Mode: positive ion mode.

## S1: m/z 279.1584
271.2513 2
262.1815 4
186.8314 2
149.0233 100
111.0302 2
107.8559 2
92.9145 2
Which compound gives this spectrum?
C16H23O4+; most likely C16H22O4 as [M+H]+. No structure assigned. Likely class: Benzene and substituted derivatives. Estimated probability 0.86. Elutes at 24.7 min.
Ranked candidates for C16H22O4 [M+H]+: Diisobutyl phthalate, CC(C)COC(=O)c1ccccc1C(=O)OCC(C)C (29%); Dibutyl phthalate, CCCCOC(=O)c1ccccc1C(=O)OCCCC (6%); Octyl hydrogen phthalate, CCCCCCCCOC(=O)c1ccccc1C(=O)O (5%); MEHP, CCCCC(CC)COC(=O)c1ccccc1C(=O)O (5%); none of these (55%)
Peak formulas, by exact mass: 149.0233 C8H5O3+

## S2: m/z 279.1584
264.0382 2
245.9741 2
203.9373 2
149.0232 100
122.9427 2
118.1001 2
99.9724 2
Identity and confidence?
C16H23O4+; most likely C16H22O4 as [M+H]+. No structure assigned. Likely class: Benzene and substituted derivatives. Estimated probability 0.85. Elutes at 24.5 min.
Ranked candidates for C16H22O4 [M+H]+: Diisobutyl phthalate, CC(C)COC(=O)c1ccccc1C(=O)OCC(C)C (29%); Dibutyl phthalate, CCCCOC(=O)c1ccccc1C(=O)OCCCC (7%); Octyl hydrogen phthalate, CCCCCCCCOC(=O)c1ccccc1C(=O)O (6%); none of these (58%)
Peak formulas, by exact mass: 149.0232 C8H5O3+

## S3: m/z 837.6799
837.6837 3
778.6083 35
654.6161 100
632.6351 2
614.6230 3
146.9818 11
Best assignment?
Likely the lipid SM 42:1;O2 (C47H95N2O6P, [M+Na]+). Estimated probability 0.83. Elutes at 24.6 min.
Peak formulas, by exact mass: 146.9818 C2H5NaO4P+; 778.6083 C44H86NNaO6P+; 837.6837 C47H95N2NaO6P+ (precursor)

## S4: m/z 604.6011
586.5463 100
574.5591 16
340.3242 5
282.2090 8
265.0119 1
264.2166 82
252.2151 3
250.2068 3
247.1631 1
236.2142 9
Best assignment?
Ion formula probably C40H78NO2+. This scan alone may not settle the call. Much of the strong signal is not assigned to this ion. Elutes at 24.5 min.

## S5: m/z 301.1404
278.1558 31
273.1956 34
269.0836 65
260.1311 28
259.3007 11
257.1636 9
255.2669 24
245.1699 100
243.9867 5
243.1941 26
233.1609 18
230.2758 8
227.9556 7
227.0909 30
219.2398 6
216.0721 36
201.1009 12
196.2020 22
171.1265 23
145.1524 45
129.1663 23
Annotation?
Ion formula probably C16H22NaO4+. This scan alone may not settle the call. Much of the strong signal is not assigned to this ion. Elutes at 24.8 min.

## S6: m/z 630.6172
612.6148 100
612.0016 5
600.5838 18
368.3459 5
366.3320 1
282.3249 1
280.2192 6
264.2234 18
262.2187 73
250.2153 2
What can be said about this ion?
Ion formula probably C42H80NO2+. This scan alone may not settle the call. Elutes at 24.6 min.

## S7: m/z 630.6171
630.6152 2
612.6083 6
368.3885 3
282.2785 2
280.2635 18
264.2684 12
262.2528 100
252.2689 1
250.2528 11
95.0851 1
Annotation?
A weak lead: Cer 42:2;O2, C42H81NO3, [M+H-H2O]+. Estimated probability 0.65. Elutes at 24.8 min.
Peak formulas, by exact mass: 250.2528 C17H32N+; 262.2528 C18H32N+; 264.2684 C18H34N+; 280.2635 C18H34NO+; 612.6083 C42H78NO+; 630.6152 C42H80NO2+ (precursor)

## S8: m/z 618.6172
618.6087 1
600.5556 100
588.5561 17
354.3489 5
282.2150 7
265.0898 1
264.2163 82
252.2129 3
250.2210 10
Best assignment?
Ion formula C41H80NO2+; adduct and structure open. This scan alone may not settle the call. Much of the strong signal is not assigned to this ion. Elutes at 24.9 min.

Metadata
Species: Homo sapiens
Acquired on: LTQ Velos ETD
Run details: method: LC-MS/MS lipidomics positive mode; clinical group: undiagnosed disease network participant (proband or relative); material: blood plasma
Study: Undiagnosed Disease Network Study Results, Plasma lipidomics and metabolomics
